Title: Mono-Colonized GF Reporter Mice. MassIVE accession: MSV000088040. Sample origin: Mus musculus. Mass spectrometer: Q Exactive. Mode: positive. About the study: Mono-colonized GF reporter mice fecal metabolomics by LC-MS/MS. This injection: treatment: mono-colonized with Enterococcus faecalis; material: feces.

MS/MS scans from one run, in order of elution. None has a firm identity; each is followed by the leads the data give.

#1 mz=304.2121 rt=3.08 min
    169.0862(1.000)
    109.0651(0.696) (C7H9O+)
    123.0808(0.429) (C8H11O+)
    99.0442(0.365) (C5H7O2+)
    125.0965(0.319) (C8H13O+)
    97.0649(0.301) (C6H9O+)
    95.0857(0.274) (C7H11+)
    121.1015(0.262) (C9H13+)
    113.0599(0.241) (C6H9O2+)
    101.0598(0.236) (C5H9O2+)
Call: Best ion formula, uncertain: C15H30NO5+. This scan alone may not settle the call. Estimated probability 0.63.

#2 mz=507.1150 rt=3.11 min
    331.0814(1.000) (C17H15O7+)
    332.0850(0.224)
    97.0649(0.210) (C6H9O+)
    123.0807(0.141) (C8H11O+)
    169.0862(0.133) (C9H13O3+)
    115.0756(0.113) (C6H11O2+)
    109.0651(0.102) (C7H9O+)
    113.0600(0.093) (C6H9O2+)
    70.0654(0.088)
    99.0443(0.078) (C5H7O2+)
Call: [M+H]+ of C23H22O13; probably 7-GlcA tricin, COc1cc(-c2cc(=O)c3c(O)cc(OC4OC(C(=O)O)C(O)C(O)C4O)cc3o2)cc(OC)c1O or a near isomer. Estimated probability 0.71.
Candidates for C23H22O13 [M+H]+, with the chance of each: 7-GlcA tricin, COc1cc(-c2cc(=O)c3c(O)cc(OC4OC(C(=O)O)C(O)C(O)C4O)cc3o2)cc(OC)c1O (23%) | other (77%)

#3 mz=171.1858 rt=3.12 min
    100.1122(1.000) (C6H14N+)
    142.1468(0.576)
    113.1075(0.153) (C6H13N2+)
    111.0807(0.126)
    171.1857(0.109) (precursor)
    125.0964(0.109)
    72.0811(0.103) (C4H10N+)
    83.0857(0.069) (C6H11+)
    89.0710(0.068)
    86.0965(0.065) (C5H12N+)
Call: Likely formula C10H22N2 ([M+H]+, ion C10H23N2+). Estimated probability 0.87.
Candidates for C10H22N2 [M+H]+, with the chance of each: N,N,N',N'-tetraethylethene-1,2-diamine, CCN(C=CN(CC)CC)CC (17%) | other (83%)

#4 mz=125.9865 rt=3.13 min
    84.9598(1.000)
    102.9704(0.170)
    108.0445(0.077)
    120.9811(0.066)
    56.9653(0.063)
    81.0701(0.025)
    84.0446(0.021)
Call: Reads as calcium adduct ion (CaC3H4NO2+). Estimated probability 0.65.

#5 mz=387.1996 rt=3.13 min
    387.1991(1.000) (precursor)
    255.1207(0.891) (C11H20NaO5+)
    183.0634(0.469) (C7H12NaO4+)
    74.0967(0.427)
    123.0419(0.397) (C5H8NaO2+)
    195.1000(0.221) (C9H16NaO3+)
    169.0862(0.183) (C9H13O3+)
    181.0839(0.172) (C8H14NaO3+)
    123.0807(0.170) (C8H11O+)
    179.1050(0.146) (C9H16NaO2+)
Call: Best ion formula, uncertain: C17H32NaO8+. Estimated probability 0.59.

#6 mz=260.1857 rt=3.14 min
    127.0756(1.000) (C7H11O2+)
    99.0805(0.695) (C6H11O+)
    113.0599(0.639) (C6H9O2+)
    97.0649(0.531) (C6H9O+)
    169.0860(0.343)
    123.0808(0.305) (C8H11O+)
    59.0497(0.295) (C3H7O+)
    107.0857(0.273) (C8H11+)
    101.0598(0.273) (C5H9O2+)
    109.0650(0.266) (C7H9O+)
Call: Likely formula C13H22O4 ([M+NH4]+, ion C13H26NO4+). Estimated probability 0.89.

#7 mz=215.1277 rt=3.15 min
    181.1226(1.000)
    97.0649(0.997) (C6H9O+)
    123.0806(0.741) (C8H11O+)
    99.0441(0.616) (C5H7O2+)
    121.1015(0.397) (C9H13+)
    163.1118(0.345)
    95.0856(0.292) (C7H11+)
    135.1172(0.287) (C10H15+)
    111.0806(0.273) (C7H11O+)
    179.1069(0.201) (C11H15O2+)
Call: Likely formula C11H18O4 ([M+H]+, ion C11H19O4+). Estimated probability 0.88.

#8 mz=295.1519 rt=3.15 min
    123.0418(1.000) (C5H8NaO2+)
    295.1519(0.861) (precursor)
    181.0837(0.804) (C8H14NaO3+)
    123.0806(0.168) (C8H11O+)
    97.0650(0.144) (C6H9O+)
    99.0444(0.143) (C5H7O2+)
    237.1107(0.120) (C11H18NaO4+)
    90.9769(0.104)
    137.0580(0.101) (C6H10NaO2+)
    125.0214(0.088) (C4H6NaO3+)
Call: Likely formula C14H24O5 ([M+Na]+, ion C14H24NaO5+). Estimated probability 0.76.
